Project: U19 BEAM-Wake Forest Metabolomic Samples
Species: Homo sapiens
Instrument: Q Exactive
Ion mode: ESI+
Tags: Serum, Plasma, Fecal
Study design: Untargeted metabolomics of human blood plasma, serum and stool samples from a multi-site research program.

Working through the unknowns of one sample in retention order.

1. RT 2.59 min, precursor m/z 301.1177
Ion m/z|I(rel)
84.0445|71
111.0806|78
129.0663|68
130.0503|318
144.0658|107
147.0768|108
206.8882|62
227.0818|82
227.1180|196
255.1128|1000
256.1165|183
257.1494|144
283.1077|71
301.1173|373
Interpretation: Best ion formula, uncertain: C16H17N2O4+. This scan alone may not settle the call.
Annotated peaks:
- 84.0445 C4H6NO+
- 111.0806 C7H11O+
- 129.0663 C5H9N2O2+
- 130.0503 C5H8NO3+
- 144.0658 C6H10NO3+
- 147.0768 C5H11N2O3+
- 227.0818 C13H11N2O2+
- 227.1180 C14H15N2O+
- 255.1128 C15H15N2O2+
- 283.1077 C16H15N2O3+
- 301.1173 C16H17N2O4+ precursor

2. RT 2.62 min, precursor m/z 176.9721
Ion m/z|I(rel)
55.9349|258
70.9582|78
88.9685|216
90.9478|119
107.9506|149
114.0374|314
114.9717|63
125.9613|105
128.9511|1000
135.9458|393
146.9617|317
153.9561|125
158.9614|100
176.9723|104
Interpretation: Reads as inorganic or metal-containing ion.

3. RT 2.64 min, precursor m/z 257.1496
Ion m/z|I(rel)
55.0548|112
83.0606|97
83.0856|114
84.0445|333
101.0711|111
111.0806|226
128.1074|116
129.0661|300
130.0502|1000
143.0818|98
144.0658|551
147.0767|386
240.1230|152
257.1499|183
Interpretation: C12H21N2O4+; most likely C12H20N2O4 as [M+H]+. No structure assigned. Likely class: Carboxylic acids and derivatives.
Structure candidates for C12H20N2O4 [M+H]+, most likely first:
- N(2)-[(2E)-3-methylhex-2-enoyl]-glutamine, CCCC(C)=CC(=O)NC(CCC(N)=O)C(=O)O 0.17
- 5-amino-2-(hept-2-enoylamino)-5-oxopentanoic acid, CCCCC=CC(=O)NC(CCC(N)=O)C(=O)O (in silico) 0.06
- other 0.77
Annotated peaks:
- 55.0548 C4H7+
- 83.0606 C4H7N2+
- 83.0856 C6H11+
- 84.0445 C4H6NO+
- 101.0711 C4H9N2O+
- 111.0806 C7H11O+
- 128.1074 C7H14NO+
- 129.0661 C5H9N2O2+
- 130.0502 C5H8NO3+
- 143.0818 C6H11N2O2+
- 144.0658 C6H10NO3+
- 147.0767 C5H11N2O3+
- 240.1230 C12H18NO4+
- 257.1499 C12H21N2O4+ precursor

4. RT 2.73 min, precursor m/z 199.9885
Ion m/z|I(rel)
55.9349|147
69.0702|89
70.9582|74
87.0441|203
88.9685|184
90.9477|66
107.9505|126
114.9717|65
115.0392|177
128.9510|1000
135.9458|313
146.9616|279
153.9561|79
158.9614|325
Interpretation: Reads as inorganic or metal-containing ion.

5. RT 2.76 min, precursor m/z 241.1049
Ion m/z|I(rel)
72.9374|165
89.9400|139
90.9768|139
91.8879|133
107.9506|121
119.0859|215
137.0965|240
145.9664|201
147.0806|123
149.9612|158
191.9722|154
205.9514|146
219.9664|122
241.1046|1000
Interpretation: Ion formula C10H18NaO5+; adduct and structure open. Another ion of the same compound would help confirm this.

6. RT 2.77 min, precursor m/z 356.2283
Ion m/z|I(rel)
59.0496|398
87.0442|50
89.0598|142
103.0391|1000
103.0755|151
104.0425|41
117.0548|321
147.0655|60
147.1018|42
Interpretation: Tentatively CCOC(=O)COCCOCCOCCOCCOCCOC or a related isomer (C15H30O8, [M+NH4]+). Likely class: Carboxylic acids and derivatives.
Structure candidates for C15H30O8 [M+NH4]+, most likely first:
- CCOCCOCCOCCOCCOCCOCC(=O)OC 0.06
- CCOC(=O)COCCOCCOCCOCCOCCOC 0.06
- other 0.88
Annotated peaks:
- 59.0496 C3H7O+
- 87.0442 C4H7O2+
- 89.0598 C4H9O2+
- 103.0391 C4H7O3+
- 103.0755 C5H11O2+
- 117.0548 C5H9O3+
- 147.0655 C6H11O4+
- 147.1018 C7H15O3+

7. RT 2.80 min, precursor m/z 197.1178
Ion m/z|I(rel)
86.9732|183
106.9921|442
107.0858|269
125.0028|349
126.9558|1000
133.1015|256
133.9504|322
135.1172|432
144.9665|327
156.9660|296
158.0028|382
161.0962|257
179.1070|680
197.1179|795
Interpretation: C11H17O3+; most likely C11H16O3 as [M+H]+. No structure assigned. Some main peaks are unassigned, so the spectrum may be mixed.

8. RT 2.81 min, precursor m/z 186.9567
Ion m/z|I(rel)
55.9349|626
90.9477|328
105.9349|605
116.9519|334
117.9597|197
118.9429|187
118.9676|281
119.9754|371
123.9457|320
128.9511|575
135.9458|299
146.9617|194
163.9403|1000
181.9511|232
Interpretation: Reads as inorganic or metal-containing ion.

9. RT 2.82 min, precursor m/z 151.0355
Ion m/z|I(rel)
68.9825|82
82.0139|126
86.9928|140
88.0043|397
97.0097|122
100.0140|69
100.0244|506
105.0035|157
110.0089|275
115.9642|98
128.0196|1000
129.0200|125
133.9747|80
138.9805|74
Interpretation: Likely magnesium adduct ion: MgC5H7N2O2+. This scan alone may not settle the call.

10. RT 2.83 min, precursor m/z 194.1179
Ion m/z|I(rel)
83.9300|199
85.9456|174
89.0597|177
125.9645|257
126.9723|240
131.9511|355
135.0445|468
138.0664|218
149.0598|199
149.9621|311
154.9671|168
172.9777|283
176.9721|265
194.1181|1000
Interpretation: Ion formula C11H16NO2+; adduct and structure open. This scan alone may not settle the call. Some main peaks are unassigned, so the spectrum may be mixed.

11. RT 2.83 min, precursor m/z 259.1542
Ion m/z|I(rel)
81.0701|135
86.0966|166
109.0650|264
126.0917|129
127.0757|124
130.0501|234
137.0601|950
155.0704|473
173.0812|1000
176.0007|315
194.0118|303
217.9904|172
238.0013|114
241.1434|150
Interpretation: Neutral losses: H2O to 241.1434. Small ions: 173.0812 C8H13O4+, 155.0704 C8H11O3+, 127.0757 C7H11O2+, 126.0917 C7H12NO+, 109.0650 C7H9O+, 86.0966 C5H12N+, 81.0701 C6H9+.

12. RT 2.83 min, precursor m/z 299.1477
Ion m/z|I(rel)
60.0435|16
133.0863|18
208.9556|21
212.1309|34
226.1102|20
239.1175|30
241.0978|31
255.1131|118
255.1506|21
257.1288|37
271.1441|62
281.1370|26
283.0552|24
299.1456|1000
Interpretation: Best ion formula, uncertain: C13H24NaO6+. Another ion of the same compound would help confirm this.

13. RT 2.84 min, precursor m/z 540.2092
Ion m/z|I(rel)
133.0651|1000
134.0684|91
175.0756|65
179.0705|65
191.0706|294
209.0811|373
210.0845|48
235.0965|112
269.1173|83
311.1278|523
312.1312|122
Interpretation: Best ion formula, uncertain: C25H34NO12+.
Annotated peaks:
- 133.0651 C9H9O+
- 175.0756 C11H11O2+
- 179.0705 C10H11O3+
- 191.0706 C11H11O3+
- 209.0811 C11H13O4+
- 235.0965 C13H15O4+
- 269.1173 C17H17O3+
- 311.1278 C19H19O4+

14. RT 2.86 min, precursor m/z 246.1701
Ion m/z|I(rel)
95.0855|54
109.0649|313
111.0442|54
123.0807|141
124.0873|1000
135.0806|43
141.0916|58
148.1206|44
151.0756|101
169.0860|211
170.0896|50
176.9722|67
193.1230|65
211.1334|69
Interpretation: C12H24NO4+; most likely C12H20O4 as [M+NH4]+. No structure assigned.

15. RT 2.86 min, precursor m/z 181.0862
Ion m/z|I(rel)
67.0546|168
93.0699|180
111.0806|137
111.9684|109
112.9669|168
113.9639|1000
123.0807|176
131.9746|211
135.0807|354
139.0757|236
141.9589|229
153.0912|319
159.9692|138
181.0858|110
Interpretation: Best ion formula, uncertain: C10H13O3+.

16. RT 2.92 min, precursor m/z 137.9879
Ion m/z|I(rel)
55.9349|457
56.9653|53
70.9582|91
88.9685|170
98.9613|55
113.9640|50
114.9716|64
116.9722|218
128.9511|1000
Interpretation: Reads as inorganic or metal-containing ion.

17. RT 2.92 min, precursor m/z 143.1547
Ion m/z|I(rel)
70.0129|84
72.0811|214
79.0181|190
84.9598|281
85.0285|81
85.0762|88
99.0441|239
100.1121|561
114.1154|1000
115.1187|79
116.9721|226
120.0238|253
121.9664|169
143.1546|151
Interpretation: C8H19N2+; most likely C8H18N2 as [M+H]+. No structure assigned.
Annotated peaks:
- 72.0811 C4H10N+
- 85.0762 C4H9N2+
- 100.1121 C6H14N+
- 143.1546 C8H19N2+ precursor

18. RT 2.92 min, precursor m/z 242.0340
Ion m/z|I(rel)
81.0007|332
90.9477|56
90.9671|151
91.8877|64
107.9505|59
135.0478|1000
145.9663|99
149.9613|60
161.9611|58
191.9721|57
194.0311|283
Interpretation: [M+H]+ of C7H15NO2S3; best candidate, uncertain: methyl N-(4-methylsulfonylbutyl)carbamodithioate, CSC(=S)NCCCCS(C)(=O)=O. This scan alone may not settle the call.
Structure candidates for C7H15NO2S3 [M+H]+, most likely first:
- methyl N-(4-methylsulfonylbutyl)carbamodithioate, CSC(=S)NCCCCS(C)(=O)=O 0.67
- other 0.33
Annotated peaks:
- 81.0007 CH5O2S+
- 90.9671 C2H3S2+
- 135.0478 C5H11O2S+
- 194.0311 C6H12NO2S2+

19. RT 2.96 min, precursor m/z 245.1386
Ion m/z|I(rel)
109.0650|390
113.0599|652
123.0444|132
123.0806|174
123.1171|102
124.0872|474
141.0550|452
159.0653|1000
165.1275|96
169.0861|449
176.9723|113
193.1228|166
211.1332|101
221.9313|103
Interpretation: Best ion formula, uncertain: C12H21O5+.
Annotated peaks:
- 109.0650 C7H9O+
- 113.0599 C6H9O2+
- 123.0444 C7H7O2+
- 123.0806 C8H11O+
- 123.1171 C9H15+
- 141.0550 C7H9O3+
- 159.0653 C7H11O4+
- 165.1275 C11H17O+
- 169.0861 C9H13O3+

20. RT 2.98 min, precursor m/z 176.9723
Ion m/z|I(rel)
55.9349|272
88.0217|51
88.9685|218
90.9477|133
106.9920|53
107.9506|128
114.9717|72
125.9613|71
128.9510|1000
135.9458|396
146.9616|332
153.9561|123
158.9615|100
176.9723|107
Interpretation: Reads as inorganic or metal-containing ion.

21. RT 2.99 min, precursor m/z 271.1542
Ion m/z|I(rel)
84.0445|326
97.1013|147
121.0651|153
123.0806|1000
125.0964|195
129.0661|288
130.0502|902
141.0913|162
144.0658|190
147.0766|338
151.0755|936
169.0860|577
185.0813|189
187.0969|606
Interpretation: C14H23O5+; most likely C14H22O5 as [M+H]+. No structure assigned. This scan alone may not settle the call.
Annotated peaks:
- 97.1013 C7H13+
- 121.0651 C8H9O+
- 123.0806 C8H11O+
- 125.0964 C8H13O+
- 141.0913 C8H13O2+
- 151.0755 C9H11O2+
- 169.0860 C9H13O3+
- 185.0813 C9H13O4+
- 187.0969 C9H15O4+

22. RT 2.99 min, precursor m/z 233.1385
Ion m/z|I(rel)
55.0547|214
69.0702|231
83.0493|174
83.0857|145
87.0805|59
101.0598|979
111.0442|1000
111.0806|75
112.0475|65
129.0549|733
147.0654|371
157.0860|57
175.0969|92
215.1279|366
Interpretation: [M+H]+ of C11H20O5; best candidate, uncertain: neopentyl glycol adipate, CC(C)(CO)COC(=O)CCCCC(=O)O. Likely class: Hydroxy acids and derivatives.
Structure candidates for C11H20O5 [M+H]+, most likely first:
- neopentyl glycol adipate, CC(C)(CO)COC(=O)CCCCC(=O)O 0.50
- 6-(3-hydroxypentoxy)-6-oxohexanoic acid, CCC(O)CCOC(=O)CCCCC(=O)O 0.04
- other 0.46
Annotated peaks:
- 55.0547 C4H7+
- 69.0702 C5H9+
- 83.0493 C5H7O+
- 83.0857 C6H11+
- 87.0805 C5H11O+
- 101.0598 C5H9O2+
- 111.0442 C6H7O2+
- 111.0806 C7H11O+
- 129.0549 C6H9O3+
- 147.0654 C6H11O4+
- 157.0860 C8H13O3+
- 175.0969 C8H15O4+
- 215.1279 C11H19O4+

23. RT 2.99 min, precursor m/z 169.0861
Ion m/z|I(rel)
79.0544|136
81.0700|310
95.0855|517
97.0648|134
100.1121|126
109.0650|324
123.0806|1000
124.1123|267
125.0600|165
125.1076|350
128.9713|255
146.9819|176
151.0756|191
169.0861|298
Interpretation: C9H13O3+; most likely C9H12O3 as [M+H]+. No structure assigned.
Annotated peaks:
- 79.0544 C6H7+
- 81.0700 C6H9+
- 95.0855 C7H11+
- 97.0648 C6H9O+
- 109.0650 C7H9O+
- 123.0806 C8H11O+
- 125.0600 C7H9O2+
- 151.0756 C9H11O2+
- 169.0861 C9H13O3+ precursor

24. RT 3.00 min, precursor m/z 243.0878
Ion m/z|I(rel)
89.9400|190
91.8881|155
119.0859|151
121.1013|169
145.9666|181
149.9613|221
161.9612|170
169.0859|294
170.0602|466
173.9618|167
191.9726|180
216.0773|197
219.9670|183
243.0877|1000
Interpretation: Best ion formula, uncertain: C12H11N4O2+. This scan alone may not settle the call. Some main peaks are unassigned, so the spectrum may be mixed.

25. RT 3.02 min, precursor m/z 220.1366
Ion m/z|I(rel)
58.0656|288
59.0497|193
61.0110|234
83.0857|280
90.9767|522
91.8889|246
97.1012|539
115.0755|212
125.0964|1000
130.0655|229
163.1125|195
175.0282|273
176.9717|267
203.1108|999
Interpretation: Best ion formula, uncertain: C10H22NO2S+.
Annotated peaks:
- 58.0656 C3H8N+
- 59.0497 C3H7O+
- 61.0110 C2H5S+
- 83.0857 C6H11+
- 97.1012 C7H13+
- 115.0755 C6H11O2+
- 125.0964 C8H13O+
- 203.1108 C10H19O2S+

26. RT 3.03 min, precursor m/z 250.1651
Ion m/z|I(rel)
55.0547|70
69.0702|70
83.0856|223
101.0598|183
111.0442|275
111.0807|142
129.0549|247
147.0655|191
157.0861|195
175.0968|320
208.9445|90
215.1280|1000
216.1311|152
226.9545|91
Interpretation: [M+NH4]+ of C11H20O5; best candidate, uncertain: neopentyl glycol adipate, CC(C)(CO)COC(=O)CCCCC(=O)O. Likely class: Hydroxy acids and derivatives.
Structure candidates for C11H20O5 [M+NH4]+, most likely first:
- neopentyl glycol adipate, CC(C)(CO)COC(=O)CCCCC(=O)O 0.61
- 6-(2-hydroxypentoxy)-6-oxohexanoic acid, CCCC(O)COC(=O)CCCCC(=O)O 0.04
- 6-(3-hydroxypentoxy)-6-oxohexanoic acid, CCC(O)CCOC(=O)CCCCC(=O)O 0.04
- 6-(5-hydroxypentoxy)-6-oxohexanoic acid, O=C(O)CCCCC(=O)OCCCCCO 0.03
- other 0.28
Annotated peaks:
- 55.0547 C4H7+
- 69.0702 C5H9+
- 83.0856 C6H11+
- 101.0598 C5H9O2+
- 111.0442 C6H7O2+
- 111.0807 C7H11O+
- 129.0549 C6H9O3+
- 147.0655 C6H11O4+
- 157.0861 C8H13O3+
- 175.0968 C8H15O4+
- 215.1280 C11H19O4+

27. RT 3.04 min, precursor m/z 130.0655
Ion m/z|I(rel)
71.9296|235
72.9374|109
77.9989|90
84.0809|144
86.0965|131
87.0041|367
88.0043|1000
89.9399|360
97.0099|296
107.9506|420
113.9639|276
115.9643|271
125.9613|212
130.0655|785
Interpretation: Ion formula C9H8N+; adduct and structure open. May be an in-source fragment. Some main peaks are unassigned, so the spectrum may be mixed.

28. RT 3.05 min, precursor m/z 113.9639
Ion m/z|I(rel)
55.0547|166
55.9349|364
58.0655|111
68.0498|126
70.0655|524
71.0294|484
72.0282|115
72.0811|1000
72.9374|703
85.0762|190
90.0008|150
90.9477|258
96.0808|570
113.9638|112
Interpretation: Likely iron adduct ion: FeC2H4NO+. This scan alone may not settle the call.

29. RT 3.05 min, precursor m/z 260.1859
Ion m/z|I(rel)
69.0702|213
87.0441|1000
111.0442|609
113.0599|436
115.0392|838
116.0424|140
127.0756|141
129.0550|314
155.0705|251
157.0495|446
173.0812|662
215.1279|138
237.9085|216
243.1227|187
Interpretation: C13H26NO4+; most likely C13H22O4 as [M+NH4]+. No structure assigned.
Annotated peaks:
- 69.0702 C5H9+
- 87.0441 C4H7O2+
- 111.0442 C6H7O2+
- 113.0599 C6H9O2+
- 115.0392 C5H7O3+
- 127.0756 C7H11O2+
- 129.0550 C6H9O3+
- 173.0812 C8H13O4+
- 215.1279 C11H19O4+
